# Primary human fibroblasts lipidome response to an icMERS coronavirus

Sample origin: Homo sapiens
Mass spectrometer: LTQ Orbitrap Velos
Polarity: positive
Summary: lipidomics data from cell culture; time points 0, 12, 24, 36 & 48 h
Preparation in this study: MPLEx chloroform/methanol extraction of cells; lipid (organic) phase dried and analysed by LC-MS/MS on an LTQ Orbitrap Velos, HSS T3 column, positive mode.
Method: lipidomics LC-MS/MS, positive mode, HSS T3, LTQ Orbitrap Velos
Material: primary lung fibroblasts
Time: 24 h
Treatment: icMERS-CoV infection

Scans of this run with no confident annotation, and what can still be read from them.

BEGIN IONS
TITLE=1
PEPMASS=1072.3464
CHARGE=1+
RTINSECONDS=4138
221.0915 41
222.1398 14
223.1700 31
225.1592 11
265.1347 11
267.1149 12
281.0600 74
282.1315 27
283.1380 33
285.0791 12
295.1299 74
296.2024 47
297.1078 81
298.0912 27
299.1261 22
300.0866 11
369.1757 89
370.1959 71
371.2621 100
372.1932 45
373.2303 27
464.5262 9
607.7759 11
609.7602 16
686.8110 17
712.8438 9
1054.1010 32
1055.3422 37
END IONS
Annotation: Reads as siloxane background ion. A better scan would help confirm this. (p = 0.93)

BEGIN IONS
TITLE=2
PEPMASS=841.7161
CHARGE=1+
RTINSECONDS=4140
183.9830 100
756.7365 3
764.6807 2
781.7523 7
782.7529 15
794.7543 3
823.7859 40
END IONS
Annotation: The ion is C49H98N2O6P+. A better scan would help confirm this. Some main peaks are unassigned, so the spectrum may be mixed.

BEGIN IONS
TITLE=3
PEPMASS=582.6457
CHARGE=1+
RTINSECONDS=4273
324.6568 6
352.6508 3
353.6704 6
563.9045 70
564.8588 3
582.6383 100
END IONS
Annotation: Reads as inorganic or metal-containing ion. (p = 0.65)

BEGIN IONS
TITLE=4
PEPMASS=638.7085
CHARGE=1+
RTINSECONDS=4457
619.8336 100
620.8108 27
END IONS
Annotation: Reads as inorganic or metal-containing ion. A better scan would help confirm this. (p = 0.63)

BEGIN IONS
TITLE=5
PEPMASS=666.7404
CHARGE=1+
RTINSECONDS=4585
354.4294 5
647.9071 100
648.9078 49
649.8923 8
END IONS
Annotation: Reads as inorganic or metal-containing ion. (p = 0.65)

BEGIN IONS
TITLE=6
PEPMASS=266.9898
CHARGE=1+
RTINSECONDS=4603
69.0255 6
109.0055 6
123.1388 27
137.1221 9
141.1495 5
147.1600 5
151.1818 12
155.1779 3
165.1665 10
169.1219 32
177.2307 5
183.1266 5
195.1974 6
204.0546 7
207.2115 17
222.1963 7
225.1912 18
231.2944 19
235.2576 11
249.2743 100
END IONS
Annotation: Reads as inorganic or metal-containing ion. A better scan would help confirm this. (p = 0.78)

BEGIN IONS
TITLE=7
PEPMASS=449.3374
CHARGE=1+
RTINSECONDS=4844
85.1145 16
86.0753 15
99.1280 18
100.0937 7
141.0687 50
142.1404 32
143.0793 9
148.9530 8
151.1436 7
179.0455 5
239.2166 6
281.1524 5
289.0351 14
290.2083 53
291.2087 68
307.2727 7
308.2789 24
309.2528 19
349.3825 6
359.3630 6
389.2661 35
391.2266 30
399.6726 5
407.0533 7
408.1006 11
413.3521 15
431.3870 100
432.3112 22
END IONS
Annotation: Tentative composition C26H45N2O4+. Some main peaks are unassigned, so the spectrum may be mixed.

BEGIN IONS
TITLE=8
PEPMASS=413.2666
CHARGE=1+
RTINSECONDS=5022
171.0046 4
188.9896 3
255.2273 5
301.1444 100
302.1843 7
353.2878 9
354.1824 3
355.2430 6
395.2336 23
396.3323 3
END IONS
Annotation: Tentative composition C24H38NaO4+. Some main peaks are unassigned, so the spectrum may be mixed.

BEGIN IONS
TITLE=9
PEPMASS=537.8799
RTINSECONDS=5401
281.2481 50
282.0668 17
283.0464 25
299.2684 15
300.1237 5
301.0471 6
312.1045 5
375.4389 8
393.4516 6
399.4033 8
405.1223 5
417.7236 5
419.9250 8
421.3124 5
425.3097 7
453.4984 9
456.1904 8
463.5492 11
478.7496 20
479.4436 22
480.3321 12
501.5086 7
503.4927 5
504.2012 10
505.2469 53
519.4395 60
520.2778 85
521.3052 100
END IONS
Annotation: Reads as inorganic or metal-containing ion. A better scan would help confirm this. (p = 0.78)
